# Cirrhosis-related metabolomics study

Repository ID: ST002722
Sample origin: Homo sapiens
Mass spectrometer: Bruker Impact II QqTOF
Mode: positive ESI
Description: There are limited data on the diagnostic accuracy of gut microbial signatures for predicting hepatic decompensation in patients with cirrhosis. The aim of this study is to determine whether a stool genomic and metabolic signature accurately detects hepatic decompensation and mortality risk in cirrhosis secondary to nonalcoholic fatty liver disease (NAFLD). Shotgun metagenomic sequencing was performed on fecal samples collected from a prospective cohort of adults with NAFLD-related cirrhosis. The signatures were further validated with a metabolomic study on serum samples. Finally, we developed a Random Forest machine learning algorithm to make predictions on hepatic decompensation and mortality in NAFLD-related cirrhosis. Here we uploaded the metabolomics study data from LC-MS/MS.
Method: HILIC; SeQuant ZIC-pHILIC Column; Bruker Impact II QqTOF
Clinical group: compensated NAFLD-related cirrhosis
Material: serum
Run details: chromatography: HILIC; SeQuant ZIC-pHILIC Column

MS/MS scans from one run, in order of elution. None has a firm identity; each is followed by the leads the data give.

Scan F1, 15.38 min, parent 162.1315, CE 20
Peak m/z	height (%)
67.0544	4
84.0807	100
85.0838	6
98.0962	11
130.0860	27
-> Ion formula C7H17N2O2+; adduct and structure open. Class: Carboxylic acids and derivatives. What was isolated is the M+1 isotope of that ion. Confidence 0.98.

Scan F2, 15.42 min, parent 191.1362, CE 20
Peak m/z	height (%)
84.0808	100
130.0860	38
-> Tentatively 2-amino-6-(2-hydroxyethylamino)hexanoic acid, NC(CCCCNCCO)C(=O)O (C8H18N2O3, [M+H]+). Class: Carboxylic acids and derivatives. A better scan would help confirm this. Confidence 0.70.
Fragment ions: 130.0860 = C6H12NO2+; 84.0808 = C5H10N+
Structure candidates for C8H18N2O3 [M+H]+, most likely first: 2-amino-6-(2-hydroxyethylamino)hexanoic acid, NC(CCCCNCCO)C(=O)O: 0.70; other: 0.30

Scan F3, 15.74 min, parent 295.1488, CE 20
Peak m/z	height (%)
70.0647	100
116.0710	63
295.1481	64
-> Likely formula C11H22N2O7 ([M+H]+, ion C11H23N2O7+). A better scan would help confirm this. Confidence 0.87.
Fragment ions: 295.1481 = C11H23N2O7+ precursor; 116.0710 = C5H10NO2+; 70.0647 = C4H8N+

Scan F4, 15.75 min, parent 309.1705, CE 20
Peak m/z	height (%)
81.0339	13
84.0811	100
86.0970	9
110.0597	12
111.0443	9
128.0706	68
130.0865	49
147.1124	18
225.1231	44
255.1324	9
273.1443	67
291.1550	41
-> Low-mass fragments fit 86.0970 C5H12N+, 84.0811 C5H10N+. Possible markers: 84.0811 (lysine or pipecolate immonium). No formula scored well. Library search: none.

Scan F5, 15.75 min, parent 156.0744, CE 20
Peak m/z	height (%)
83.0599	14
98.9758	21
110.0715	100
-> Tentatively histidine, NC(Cc1c[nH]cn1)C(=O)O (C6H9N3O2, [M+H]+). Class: Carboxylic acids and derivatives. Confidence 0.69.
Fragment ions: 110.0715 = C5H8N3+; 83.0599 = C4H7N2+
Structure candidates for C6H9N3O2 [M+H]+, most likely first: histidine, NC(Cc1c[nH]cn1)C(=O)O: 0.69; other: 0.31

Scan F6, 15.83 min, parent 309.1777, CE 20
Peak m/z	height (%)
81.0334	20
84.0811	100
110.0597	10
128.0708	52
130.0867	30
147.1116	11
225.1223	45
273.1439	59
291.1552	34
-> Best ion formula, uncertain: C16H25N2O4+. This spectrum alone may not be enough to confirm it. Confidence 0.59.
Fragment ions: 225.1223 = C11H17N2O3+; 147.1116 = C6H15N2O2+; 130.0867 = C6H12NO2+; 128.0708 = C6H10NO2+; 110.0597 = C6H8NO+; 84.0811 = C5H10N+; 81.0334 = C5H5O+

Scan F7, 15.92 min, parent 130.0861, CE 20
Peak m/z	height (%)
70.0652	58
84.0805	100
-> Likely formula C6H11NO2 ([M+H]+, ion C6H12NO2+). Class: Carboxylic acids and derivatives. Confidence 0.95.
Fragment ions: 84.0805 = C5H10N+; 70.0652 = C4H8N+

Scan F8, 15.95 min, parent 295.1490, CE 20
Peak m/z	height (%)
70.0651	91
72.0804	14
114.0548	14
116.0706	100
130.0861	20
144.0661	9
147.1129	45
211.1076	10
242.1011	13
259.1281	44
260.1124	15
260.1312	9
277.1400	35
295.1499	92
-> Best ion formula, uncertain: C11H23N2O7+. Confidence 0.58.
Fragment ions: 295.1499 = C11H23N2O7+ precursor; 277.1400 = C11H21N2O6+; 260.1124 = C11H18NO6+; 259.1281 = C11H19N2O5+; 242.1011 = C11H16NO5+; 211.1076 = C10H15N2O3+; 147.1129 = C6H15N2O2+; 144.0661 = C6H10NO3+; 130.0861 = C6H12NO2+; 116.0706 = C5H10NO2+; 114.0548 = C5H8NO2+; 72.0804 = C4H10N+; 70.0651 = C4H8N+

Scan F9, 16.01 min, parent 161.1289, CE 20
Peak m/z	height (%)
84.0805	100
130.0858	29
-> Ion formula C7H17N2O2+; adduct and structure open. A better scan would help confirm this. Confidence 0.98.
Fragment ions: 130.0858 = C6H12NO2+; 84.0805 = C5H10N+

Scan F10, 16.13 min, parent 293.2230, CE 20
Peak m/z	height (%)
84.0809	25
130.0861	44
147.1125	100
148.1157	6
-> Possibly a dimer of the ion at 147.1125. Low-mass fragments fit 84.0809 C5H10N+. Possible markers: 84.0809 (lysine or pipecolate immonium). Formula candidates: C17H29N2O2+ 0.21. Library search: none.

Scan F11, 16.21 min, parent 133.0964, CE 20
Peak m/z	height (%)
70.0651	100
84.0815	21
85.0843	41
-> Ion formula C5H13N2O2+; adduct and structure open. Confidence 1.00.
Fragment ions: 70.0651 = C4H8N+
Structure candidates, most likely first: Proline, O=C(O)C1CCCN1 as [M+NH4]+: 0.08; Ornithine, NCCCC(N)C(=O)O as [M+H]+: 0.07; other: 0.85

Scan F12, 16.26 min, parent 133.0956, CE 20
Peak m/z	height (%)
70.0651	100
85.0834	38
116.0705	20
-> Tentatively Ornithine, NCCCC(N)C(=O)O (C5H12N2O2, [M+H]+). Class: Carboxylic acids and derivatives. Confidence 0.65.
Fragment ions: 116.0705 = C5H10NO2+; 70.0651 = C4H8N+
Structure candidates for C5H12N2O2 [M+H]+, most likely first: Ornithine, NCCCC(N)C(=O)O: 0.65; other: 0.35

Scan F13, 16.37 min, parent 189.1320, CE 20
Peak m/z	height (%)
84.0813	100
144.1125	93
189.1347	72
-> Ion formula C7H17N4O2+; adduct and structure open. Class: Carboxylic acids and derivatives. Confidence 0.95.
Fragment ions: 189.1347 = C7H17N4O2+ precursor; 144.1125 = C6H14N3O+; 84.0813 = C5H10N+

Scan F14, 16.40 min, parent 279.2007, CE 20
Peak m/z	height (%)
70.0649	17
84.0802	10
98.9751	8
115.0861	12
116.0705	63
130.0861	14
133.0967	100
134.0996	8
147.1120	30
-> Low-mass fragments fit 116.0705 C5H10NO2+, 115.0861 C5H11N2O+, 84.0802 C5H10N+, 70.0649 C4H8N+. Possible markers: 70.0649 (proline immonium). No formula scored well. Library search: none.

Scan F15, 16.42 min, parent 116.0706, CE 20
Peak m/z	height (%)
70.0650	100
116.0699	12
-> Tentatively Proline, O=C(O)C1CCCN1 (C5H9NO2, [M+H]+). Confidence 0.62.
Fragment ions: 116.0699 = C5H10NO2+ precursor; 70.0650 = C4H8N+
Structure candidates for C5H9NO2 [M+H]+, most likely first: Proline, O=C(O)C1CCCN1: 0.62; other: 0.38

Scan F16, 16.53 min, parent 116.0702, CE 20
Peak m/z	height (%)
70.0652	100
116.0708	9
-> Tentatively Proline, O=C(O)C1CCCN1 (C5H9NO2, [M+H]+). Class: Carboxylic acids and derivatives. Confidence 0.62.
Fragment ions: 116.0708 = C5H10NO2+ precursor; 70.0652 = C4H8N+
Structure candidates for C5H9NO2 [M+H]+, most likely first: Proline, O=C(O)C1CCCN1: 0.62; other: 0.38

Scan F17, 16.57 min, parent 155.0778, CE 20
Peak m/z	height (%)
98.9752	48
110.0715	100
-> Ion formula C5H12N2NaO2+; adduct and structure open. Another ion of the same compound would help confirm this.

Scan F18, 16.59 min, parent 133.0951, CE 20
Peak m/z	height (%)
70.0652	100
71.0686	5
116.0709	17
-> No formula scored well. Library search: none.

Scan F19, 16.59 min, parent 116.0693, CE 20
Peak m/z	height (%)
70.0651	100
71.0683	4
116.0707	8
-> Likely Proline, O=C(O)C1CCCN1 (C5H9NO2, [M+H]+). Confidence 0.88.
Fragment ions: 116.0707 = C5H10NO2+ precursor; 70.0651 = C4H8N+ pyrrolinium (proline/pyrrolidine immonium)
Structure candidates for C5H9NO2 [M+H]+, most likely first: Proline, O=C(O)C1CCCN1: 0.88; other: 0.12

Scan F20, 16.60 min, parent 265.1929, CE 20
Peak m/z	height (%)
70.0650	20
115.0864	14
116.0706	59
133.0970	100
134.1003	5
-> Low-mass fragments fit 116.0706 C5H10NO2+, 115.0864 C5H11N2O+, 70.0650 C4H8N+. Possible markers: 70.0650 (proline immonium). Formula candidates: C12H29N2O2S+ 0.46. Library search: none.

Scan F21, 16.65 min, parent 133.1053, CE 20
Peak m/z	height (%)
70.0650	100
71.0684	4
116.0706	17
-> No formula scored well. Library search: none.

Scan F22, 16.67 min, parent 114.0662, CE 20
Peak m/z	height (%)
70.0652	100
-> Ion formula C4H8N3O+; adduct and structure open.

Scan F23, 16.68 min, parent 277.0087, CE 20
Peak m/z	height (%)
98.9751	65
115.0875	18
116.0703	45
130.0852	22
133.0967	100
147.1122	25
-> No formula scored well. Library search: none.

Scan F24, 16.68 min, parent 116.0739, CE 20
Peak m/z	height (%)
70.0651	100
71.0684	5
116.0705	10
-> Best ion formula, uncertain: C4H8N3O+. What was isolated is the M+2 isotope of that ion.

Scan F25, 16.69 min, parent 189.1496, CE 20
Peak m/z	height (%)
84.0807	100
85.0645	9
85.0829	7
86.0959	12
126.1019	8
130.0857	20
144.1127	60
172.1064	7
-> No formula scored well. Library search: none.

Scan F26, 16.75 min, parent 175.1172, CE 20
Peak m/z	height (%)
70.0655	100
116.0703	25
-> [M+H]+ of C6H14N4O2; a weak lead is Arginine, NC(N)=NCCCC(N)C(=O)O or something close to it. Class: Carboxylic acids and derivatives. Confidence 0.53.
Fragment ions: 116.0703 = C5H10NO2+; 70.0655 = C4H8N+
Structure candidates for C6H14N4O2 [M+H]+, most likely first: Arginine, NC(N)=NCCCC(N)C(=O)O: 0.49; other: 0.51

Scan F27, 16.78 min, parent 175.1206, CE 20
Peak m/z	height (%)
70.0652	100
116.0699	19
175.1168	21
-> Likely Arginine, NC(N)=NCCCC(N)C(=O)O (C6H14N4O2, [M+H]+). Class: Carboxylic acids and derivatives. Confidence 0.78.
Fragment ions: 116.0699 = C5H10NO2+ (*CCCC(N)C(=O)O); 70.0652 = C4H8N+
Structure candidates for C6H14N4O2 [M+H]+, most likely first: Arginine, NC(N)=NCCCC(N)C(=O)O: 0.78; other: 0.22

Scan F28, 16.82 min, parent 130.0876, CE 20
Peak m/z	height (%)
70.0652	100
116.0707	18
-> Ion formula C6H12NO2+; adduct and structure open. A better scan would help confirm this. Confidence 0.97.
Fragment ions: 116.0707 = C5H10NO2+; 70.0652 = C4H8N+
Structure candidates for C6H11NO2 [M+H]+, most likely first: O=C(O)CC1CCCN1: 0.05; Methyl D-prolinate, COC(=O)C1CCCN1: 0.04; methyl 2-imino-3-methylbutanoate, COC(=O)C(=N)C(C)C: 0.03; other: 0.88

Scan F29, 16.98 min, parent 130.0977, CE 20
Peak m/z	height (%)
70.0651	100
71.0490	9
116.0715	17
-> Ion formula C5H12N3O+; adduct and structure open. May be an in-source fragment. Confidence 1.00.
Fragment ions: 71.0490 = C4H7O+; 70.0651 = C4H8N+
